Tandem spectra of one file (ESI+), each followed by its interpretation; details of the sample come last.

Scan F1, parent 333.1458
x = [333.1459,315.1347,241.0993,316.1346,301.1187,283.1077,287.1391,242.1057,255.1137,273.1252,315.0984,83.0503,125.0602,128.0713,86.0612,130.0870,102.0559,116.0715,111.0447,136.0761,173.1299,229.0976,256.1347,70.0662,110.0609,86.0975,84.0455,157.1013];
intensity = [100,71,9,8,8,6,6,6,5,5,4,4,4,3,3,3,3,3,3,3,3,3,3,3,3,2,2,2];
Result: Ion C17H21N2O5+, likely [M+H]+ of C17H20N2O5; structure open. Elutes at 205 s.
Peak assignments: 83.0503 C5H7O+ | 86.0612 C4H8NO+ | 125.0602 C7H9O2+ | 128.0713 C6H10NO2+ | 130.0870 C6H12NO2+ | 241.0993 C14H13N2O2+ loss of C3H8O3 | 255.1137 C15H15N2O2+ loss of C2H6O3 | 273.1252 C15H17N2O3+ loss of C2H4O2 | 283.1077 C16H15N2O3+ loss of CH6O2 | 287.1391 C16H19N2O3+ loss of CH2O2 | 301.1187 C16H17N2O4+ loss of CH4O | 315.1347 C17H19N2O4+ loss of H2O | 333.1459 C17H21N2O5+ (precursor)

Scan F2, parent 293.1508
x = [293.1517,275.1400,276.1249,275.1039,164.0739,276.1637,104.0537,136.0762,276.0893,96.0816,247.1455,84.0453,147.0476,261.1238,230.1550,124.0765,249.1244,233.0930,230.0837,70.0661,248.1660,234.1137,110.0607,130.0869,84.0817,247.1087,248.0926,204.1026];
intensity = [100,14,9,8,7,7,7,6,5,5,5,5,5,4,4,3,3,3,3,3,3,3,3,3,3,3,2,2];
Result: Ion formula probably C15H21N2O4+. Elutes at 196 s.
Peak assignments: 70.0661 C4H8N+ | 84.0453 C4H6NO+ | 84.0817 C5H10N+ | 96.0816 C6H10N+ loss of C9H11NO4 | 110.0607 C6H8NO+ loss of C9H13NO3 | 124.0765 C7H10NO+ loss of C8H11NO3 | 130.0869 C6H12NO2+ loss of C9H9NO2 | 136.0762 C8H10NO+ loss of C7H11NO3 | 204.1026 C12H14NO2+ loss of C3H7NO2 | 230.0837 C13H12NO3+ loss of C2H9NO | 233.0930 C12H13N2O3+ loss of C3H8O | 234.1137 C13H16NO3+ loss of C2H5NO | 247.1087 C13H15N2O3+ loss of C2H6O | 247.1455 C14H19N2O2+ loss of CH2O2 | 248.0926 C13H14NO4+ loss of C2H7N | 249.1244 C13H17N2O3+ loss of C2H4O | 261.1238 C14H17N2O3+ loss of CH4O | 275.1400 C15H19N2O3+ loss of H2O | 276.1249 C15H18NO4+ loss of NH3 | 293.1517 C15H21N2O4+ (precursor)

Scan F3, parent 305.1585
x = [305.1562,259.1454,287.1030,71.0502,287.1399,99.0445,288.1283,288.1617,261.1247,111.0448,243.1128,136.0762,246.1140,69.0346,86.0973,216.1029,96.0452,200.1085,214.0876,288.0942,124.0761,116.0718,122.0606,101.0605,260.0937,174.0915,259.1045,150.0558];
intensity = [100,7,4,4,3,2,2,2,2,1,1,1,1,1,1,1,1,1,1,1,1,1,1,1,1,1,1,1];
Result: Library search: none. No confident formula. Low-mass fragments fit 116.0718 C5H10NO2+, 86.0973 C5H12N+. Often a marker: 86.0973 (leucine or isoleucine immonium); isomers are possible. Elutes at 199 s.

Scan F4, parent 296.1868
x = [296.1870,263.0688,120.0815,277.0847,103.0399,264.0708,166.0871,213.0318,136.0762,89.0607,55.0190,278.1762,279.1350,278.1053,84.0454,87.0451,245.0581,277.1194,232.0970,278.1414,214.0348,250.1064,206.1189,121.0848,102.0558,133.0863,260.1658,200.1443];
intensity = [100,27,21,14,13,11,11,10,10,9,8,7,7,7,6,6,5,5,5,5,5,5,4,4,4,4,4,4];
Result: Ion C16H26NO4+, likely [M+H]+ of C16H25NO4; structure open. This scan alone may not settle the call. Elutes at 208 s.
Peak assignments: 55.0190 C3H3O+ | 84.0454 C4H6NO+ | 87.0451 C4H7O2+ | 102.0558 C4H8NO2+ loss of C12H18O2 | 103.0399 C4H7O3+ loss of C12H19NO | 120.0815 C8H10N+ loss of C8H16O4 | 136.0762 C8H10NO+ loss of C8H16O3 | 166.0871 C9H12NO2+ loss of C7H14O2 | 200.1443 C14H18N+ loss of C2H8O4 | 206.1189 C12H16NO2+ loss of C4H10O2 | 260.1658 C16H22NO2+ loss of 2 H2O | 278.1762 C16H24NO3+ loss of H2O | 296.1870 C16H26NO4+ (precursor)

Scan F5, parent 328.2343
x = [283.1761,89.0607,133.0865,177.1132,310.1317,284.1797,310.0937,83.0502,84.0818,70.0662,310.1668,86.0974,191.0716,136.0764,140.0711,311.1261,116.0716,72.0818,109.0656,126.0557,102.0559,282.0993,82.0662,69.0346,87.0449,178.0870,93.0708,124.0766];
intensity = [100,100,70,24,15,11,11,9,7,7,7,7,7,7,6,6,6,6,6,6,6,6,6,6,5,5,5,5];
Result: Ion formula probably C14H34NO7+. Elutes at 198 s.
Peak assignments: 69.0346 C4H5O+ | 83.0502 C5H7O+ | 87.0449 C4H7O2+ | 89.0607 C4H9O2+ | 93.0708 C7H9+ | 109.0656 C7H9O+ | 177.1132 C8H17O4+ loss of C6H17NO3 | 283.1761 C12H27O7+ loss of C2H7N
Candidates for C14H30O7 [M+NH4]+, with the chance of each: CCOCCOCCOCCOCCOCCOCCO (0.14) | CCC(O)COCCOCCOCCOCCOCCO (0.04) | none of these (0.82)

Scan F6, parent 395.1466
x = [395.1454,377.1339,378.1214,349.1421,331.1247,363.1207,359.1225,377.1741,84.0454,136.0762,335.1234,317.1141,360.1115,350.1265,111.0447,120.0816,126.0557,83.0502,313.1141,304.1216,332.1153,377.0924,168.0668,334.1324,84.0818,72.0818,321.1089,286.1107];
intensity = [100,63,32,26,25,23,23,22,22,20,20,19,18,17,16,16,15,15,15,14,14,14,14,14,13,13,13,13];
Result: Ion formula probably C18H23N2O8+. Elutes at 204 s.
Peak assignments: 72.0818 C4H10N+ | 83.0502 C5H7O+ | 84.0454 C4H6NO+ | 84.0818 C5H10N+ | 111.0447 C6H7O2+ | 120.0816 C8H10N+ | 126.0557 C6H8NO2+ | 136.0762 C8H10NO+ | 168.0668 C8H10NO3+ | 286.1107 C16H16NO4+ loss of C2H7NO4 | 304.1216 C16H18NO5+ loss of C2H5NO3 | 317.1141 C16H17N2O5+ loss of C2H6O3 | 321.1089 C15H17N2O6+ loss of C3H6O2 | 332.1153 C17H18NO6+ loss of CH5NO2 | 334.1324 C17H20NO6+ loss of CH3NO2 | 335.1234 C16H19N2O6+ loss of C2H4O2 | 349.1421 C17H21N2O6+ loss of CH2O2 | 350.1265 C17H20NO7+ loss of CH3NO | 359.1225 C18H19N2O6+ loss of 2 H2O | 360.1115 C18H18NO7+ loss of H2O + NH3 | 363.1207 C17H19N2O7+ loss of CH4O | 377.1339 C18H21N2O7+ loss of H2O | 378.1214 C18H20NO8+ loss of NH3 | 395.1454 C18H23N2O8+ (precursor)

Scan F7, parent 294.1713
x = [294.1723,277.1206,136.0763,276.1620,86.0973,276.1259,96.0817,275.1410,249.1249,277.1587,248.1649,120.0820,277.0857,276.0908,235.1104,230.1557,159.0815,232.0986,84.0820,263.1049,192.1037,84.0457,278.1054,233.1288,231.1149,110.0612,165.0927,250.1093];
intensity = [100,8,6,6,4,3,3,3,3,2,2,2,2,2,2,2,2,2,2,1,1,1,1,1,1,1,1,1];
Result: The ion is C16H24NO4+. Elutes at 196 s.
Peak assignments: 84.0457 C4H6NO+ | 84.0820 C5H10N+ | 86.0973 C5H12N+ | 96.0817 C6H10N+ loss of C10H14O4 | 110.0612 C6H8NO+ loss of C10H16O3 | 120.0820 C8H10N+ loss of C8H14O4 | 136.0763 C8H10NO+ loss of C8H14O3 | 159.0815 C11H11O+ loss of C5H13NO3 | 165.0927 C10H13O2+ loss of C6H11NO2 | 192.1037 C11H14NO2+ loss of C5H10O2 | 230.1557 C15H20NO+ loss of CH2O2 + H2O | 232.0986 C13H14NO3+ loss of C3H10O | 248.1649 C15H22NO2+ loss of CH2O2 | 250.1093 C13H16NO4+ loss of C3H8 | 276.1620 C16H22NO3+ loss of H2O | 294.1723 C16H24NO4+ (precursor)

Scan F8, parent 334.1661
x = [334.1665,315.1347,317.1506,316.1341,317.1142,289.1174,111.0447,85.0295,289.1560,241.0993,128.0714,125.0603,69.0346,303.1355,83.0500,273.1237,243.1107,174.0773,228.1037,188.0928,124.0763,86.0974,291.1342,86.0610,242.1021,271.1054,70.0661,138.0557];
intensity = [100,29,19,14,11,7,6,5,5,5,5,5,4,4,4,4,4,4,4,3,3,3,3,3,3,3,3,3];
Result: Ion formula probably C16H25NNaO5+. This ion alone may not settle the call. Elutes at 206 s.

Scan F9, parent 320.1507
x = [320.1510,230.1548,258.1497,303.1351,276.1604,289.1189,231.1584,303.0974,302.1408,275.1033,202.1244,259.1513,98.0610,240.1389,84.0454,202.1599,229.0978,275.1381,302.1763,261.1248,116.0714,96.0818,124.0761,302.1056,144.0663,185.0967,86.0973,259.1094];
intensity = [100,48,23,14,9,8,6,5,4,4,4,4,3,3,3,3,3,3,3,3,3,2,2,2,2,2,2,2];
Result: Ion C17H22NO5+, likely [M+H]+ of C17H21NO5; structure open. This scan alone may not settle the call. Elutes at 201 s.
Peak assignments: 84.0454 C4H6NO+ | 96.0818 C6H10N+ | 98.0610 C5H8NO+ | 116.0714 C5H10NO2+ | 124.0761 C7H10NO+ loss of C10H12O4 | 144.0663 C6H10NO3+ loss of C11H12O2 | 185.0967 C13H13O+ loss of C4H9NO4 | 202.1244 C13H16NO+ loss of C4H6O4 | 202.1599 C14H20N+ loss of C3H2O5 | 230.1548 C15H20NO+ loss of C2H2O4 | 240.1389 C16H18NO+ loss of CH4O4 | 258.1497 C16H20NO2+ loss of CH2O3 | 276.1604 C16H22NO3+ loss of CO2 | 302.1408 C17H20NO4+ loss of H2O | 320.1510 C17H22NO5+ (precursor)

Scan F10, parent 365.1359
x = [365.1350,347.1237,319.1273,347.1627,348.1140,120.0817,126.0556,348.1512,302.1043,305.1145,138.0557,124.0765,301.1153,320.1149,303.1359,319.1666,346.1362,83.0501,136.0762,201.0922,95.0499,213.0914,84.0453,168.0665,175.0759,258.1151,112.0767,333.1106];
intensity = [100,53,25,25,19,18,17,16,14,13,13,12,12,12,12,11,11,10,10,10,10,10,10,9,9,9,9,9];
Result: Ion formula probably C17H21N2O7+. Elutes at 202 s.
Peak assignments: 83.0501 C5H7O+ | 84.0453 C4H6NO+ | 95.0499 C6H7O+ | 112.0767 C6H10NO+ | 120.0817 C8H10N+ | 124.0765 C7H10NO+ | 126.0556 C6H8NO2+ | 136.0762 C8H10NO+ | 138.0557 C7H8NO2+ | 168.0665 C8H10NO3+ loss of C9H11NO4 | 175.0759 C11H11O2+ loss of C6H10N2O5 | 201.0922 C13H13O2+ loss of C4H8N2O5 | 213.0914 C14H13O2+ loss of C3H8N2O5 | 258.1151 C15H16NO3+ loss of C2H5NO4 | 302.1043 C16H16NO5+ loss of CH5NO2 | 303.1359 C16H19N2O4+ loss of CH2O3 | 305.1145 C15H17N2O5+ loss of C2H4O2 | 319.1273 C16H19N2O5+ loss of CH2O2 | 320.1149 C16H18NO6+ loss of CH3NO | 333.1106 C16H17N2O6+ loss of CH4O | 347.1237 C17H19N2O6+ loss of H2O | 365.1350 C17H21N2O7+ (precursor)

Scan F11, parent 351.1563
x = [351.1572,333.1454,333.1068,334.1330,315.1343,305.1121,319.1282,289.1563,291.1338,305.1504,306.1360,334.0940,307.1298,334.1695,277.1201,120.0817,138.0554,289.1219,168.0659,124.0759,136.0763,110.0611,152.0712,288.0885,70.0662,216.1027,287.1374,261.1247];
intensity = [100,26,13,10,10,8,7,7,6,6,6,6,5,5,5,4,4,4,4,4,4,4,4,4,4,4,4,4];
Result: Ion formula probably C17H23N2O6+. Elutes at 197 s.
Peak assignments: 70.0662 C4H8N+ | 110.0611 C6H8NO+ | 120.0817 C8H10N+ | 124.0759 C7H10NO+ | 136.0763 C8H10NO+ | 138.0554 C7H8NO2+ | 152.0712 C8H10NO2+ loss of C9H13NO4 | 168.0659 C8H10NO3+ loss of C9H13NO3 | 216.1027 C13H14NO2+ loss of C4H9NO4 | 261.1247 C14H17N2O3+ loss of C3H6O3 | 277.1201 C14H17N2O4+ loss of C3H6O2 | 288.0885 C15H14NO5+ loss of C2H9NO | 289.1219 C15H17N2O4+ loss of C2H6O2 | 289.1563 C16H21N2O3+ loss of CH2O3 | 291.1338 C15H19N2O4+ loss of C2H4O2 | 305.1121 C15H17N2O5+ loss of C2H6O | 305.1504 C16H21N2O4+ loss of CH2O2 | 306.1360 C16H20NO5+ loss of CH3NO | 307.1298 C15H19N2O5+ loss of C2H4O | 315.1343 C17H19N2O4+ loss of 2 H2O | 319.1282 C16H19N2O5+ loss of CH4O | 333.1454 C17H21N2O5+ loss of H2O | 334.1330 C17H20NO6+ loss of NH3 | 351.1572 C17H23N2O6+ (precursor)

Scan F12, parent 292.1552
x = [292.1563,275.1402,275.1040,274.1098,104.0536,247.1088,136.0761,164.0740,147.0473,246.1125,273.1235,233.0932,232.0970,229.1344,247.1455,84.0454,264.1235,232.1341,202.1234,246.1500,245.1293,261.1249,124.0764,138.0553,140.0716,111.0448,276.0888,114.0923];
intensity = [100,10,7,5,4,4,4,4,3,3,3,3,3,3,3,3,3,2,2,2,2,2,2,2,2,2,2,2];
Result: Ion C16H22NO4+, likely [M+H]+ of C16H21NO4; structure open. This scan alone may not settle the call. Elutes at 196 s.
Peak assignments: 84.0454 C4H6NO+ | 111.0448 C6H7O2+ loss of C10H15NO2 | 114.0923 C6H12NO+ loss of C10H10O3 | 124.0764 C7H10NO+ loss of C9H12O3 | 136.0761 C8H10NO+ loss of C8H12O3 | 138.0553 C7H8NO2+ loss of C9H14O2 | 140.0716 C7H10NO2+ loss of C9H12O2 | 202.1234 C13H16NO+ loss of C3H6O3 | 232.0970 C13H14NO3+ loss of C3H8O | 232.1341 C14H18NO2+ loss of C2H4O2 | 246.1125 C14H16NO3+ loss of C2H6O | 246.1500 C15H20NO2+ loss of CH2O2 | 264.1235 C14H18NO4+ loss of C2H4 | 292.1563 C16H22NO4+ (precursor)
Candidates for C16H21NO4 [M+H]+, with the chance of each: 4-cyano-4-(3,4-dimethoxyphenyl)-5-methylhexanoic acid, COc1ccc(C(C#N)(CCC(=O)O)C(C)C)cc1OC (0.30) | CCN(CC)c1ccc2c(c1)OC(=O)C(CC(=O)O)C2C (0.04) | CC1(C(=O)O)CCC(C(=O)Nc2ccccc2O)C1(C)C (0.03) | none of these (0.63)

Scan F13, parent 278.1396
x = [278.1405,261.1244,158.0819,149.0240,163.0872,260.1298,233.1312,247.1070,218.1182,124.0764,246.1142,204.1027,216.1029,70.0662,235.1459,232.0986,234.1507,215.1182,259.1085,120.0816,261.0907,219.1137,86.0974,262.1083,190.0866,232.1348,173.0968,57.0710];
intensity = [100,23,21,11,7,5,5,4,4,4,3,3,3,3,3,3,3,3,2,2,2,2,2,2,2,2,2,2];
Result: Ion formula probably C15H20NO4+. Elutes at 197 s.
Peak assignments: 57.0710 C4H9+ | 70.0662 C4H8N+ | 86.0974 C5H12N+ loss of C10H8O4 | 120.0816 C8H10N+ loss of C7H10O4 | 124.0764 C7H10NO+ loss of C8H10O3 | 149.0240 C8H5O3+ loss of C7H15NO | 158.0819 C7H12NO3+ loss of C8H8O | 173.0968 C12H13O+ loss of C3H7NO3 | 190.0866 C11H12NO2+ loss of C4H8O2 | 204.1027 C12H14NO2+ loss of C3H6O2 | 216.1029 C13H14NO2+ loss of C2H6O2 | 218.1182 C13H16NO2+ loss of C2H4O2 | 232.0986 C13H14NO3+ loss of C2H6O | 232.1348 C14H18NO2+ loss of CH2O2 | 234.1507 C14H20NO2+ loss of CO2 | 246.1142 C14H16NO3+ loss of CH4O | 260.1298 C15H18NO3+ loss of H2O | 262.1083 C14H16NO4+ loss of CH4 | 278.1405 C15H20NO4+ (precursor)

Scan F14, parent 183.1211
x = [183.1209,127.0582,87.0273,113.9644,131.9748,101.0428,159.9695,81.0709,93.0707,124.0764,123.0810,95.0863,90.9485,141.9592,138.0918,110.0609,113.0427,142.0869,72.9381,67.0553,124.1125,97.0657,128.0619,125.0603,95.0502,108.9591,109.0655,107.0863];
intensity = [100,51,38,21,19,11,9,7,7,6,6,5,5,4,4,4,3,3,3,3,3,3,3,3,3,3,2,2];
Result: Ion formula probably C11H19S+. Elutes at 199 s.
Peak assignments: 67.0553 C5H7+ loss of C6H12S | 81.0709 C6H9+ loss of C5H10S | 87.0273 C4H7S+ loss of C7H12 | 93.0707 C7H9+ loss of C4H10S | 95.0863 C7H11+ loss of C4H8S | 101.0428 C5H9S+ loss of C6H10 | 107.0863 C8H11+ loss of C3H8S | 113.0427 C6H9S+ loss of C5H10 | 127.0582 C7H11S+ loss of C4H8 | 183.1209 C11H19S+ (precursor)

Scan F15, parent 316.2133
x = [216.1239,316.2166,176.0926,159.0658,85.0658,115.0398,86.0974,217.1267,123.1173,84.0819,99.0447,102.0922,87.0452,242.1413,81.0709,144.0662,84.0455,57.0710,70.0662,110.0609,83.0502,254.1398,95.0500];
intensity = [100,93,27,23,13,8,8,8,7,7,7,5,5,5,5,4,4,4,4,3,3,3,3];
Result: [M+H]+ of C16H29NO5; best candidate, uncertain: COC(=O)CCC(=O)OCCN1C(C)(C)CC(O)CC1(C)C. Elutes at 205 s.
Peak assignments: 81.0709 C6H9+ | 84.0819 C5H10N+ | 85.0658 C5H9O+ | 86.0974 C5H12N+ | 87.0452 C4H7O2+ | 99.0447 C5H7O2+ | 102.0922 C5H12NO+ | 115.0398 C5H7O3+ | 123.1173 C9H15+ loss of C7H15NO5 | 144.0662 C6H10NO3+ loss of C10H20O2 | 159.0658 C7H11O4+ loss of C9H19NO | 176.0926 C7H14NO4+ loss of C9H16O | 216.1239 C10H18NO4+ loss of C6H12O | 242.1413 C12H20NO4+ loss of C4H10O | 316.2166 C16H30NO5+ (precursor)
Candidates for C16H29NO5 [M+H]+, with the chance of each: COC(=O)CCC(=O)OCCN1C(C)(C)CC(O)CC1(C)C (0.62) | C=C(CC(=O)OC)OOCCN1C(C)(C)CC(O)CC1(C)C (0.06) | COC(=O)CCC(=O)OCCN1C(C)(C)CCC(O)C1(C)C (0.03) | none of these (0.29)

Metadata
Listed for the study as a whole: Synechococcus, environmental samples
Acquired on: Q Exactive
Method: Pos mode, MS2
Title: Dissolved organic matter and algal extract Interlab Study 2021
Tags: Marine water, Phytoplankton
